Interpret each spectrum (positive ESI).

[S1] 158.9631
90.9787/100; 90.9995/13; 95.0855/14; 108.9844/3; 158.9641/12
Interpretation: Likely inorganic or metal-containing ion. Retention 9.7 min.

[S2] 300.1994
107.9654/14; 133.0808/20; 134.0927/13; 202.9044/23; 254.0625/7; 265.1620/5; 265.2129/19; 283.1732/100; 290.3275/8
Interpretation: Tentative composition C19H26NO2+. This scan alone may not settle the call. Retention 9.7 min.

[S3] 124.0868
89.0388/1; 107.0621/2 [C6H7N2+]; 124.0872/100 [precursor]
Interpretation: Ion C6H10N3+, likely [M+H]+ of C6H9N3; structure open. This scan alone may not settle the call. Retention 9.7 min.
Ranked candidates for C6H9N3 [M+H]+: 2-amino-4,6-dimethylpyrimidine, Cc1cc(C)nc(N)n1 (0.41); 2,5-dimethylpyrimidin-4-amine, Cc1ncc(C)c(N)n1 (0.04); something else (0.55)

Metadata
Species: Homo sapiens
Mass spectrometer: maXis
Sample: extract: ethanol-water 1:1; clinical group: healthy; material: facial skin swab; method: C18 reverse phase, ESI positive, maXis
Dataset: Shiseido skin samples
Tags: skin, beauty products
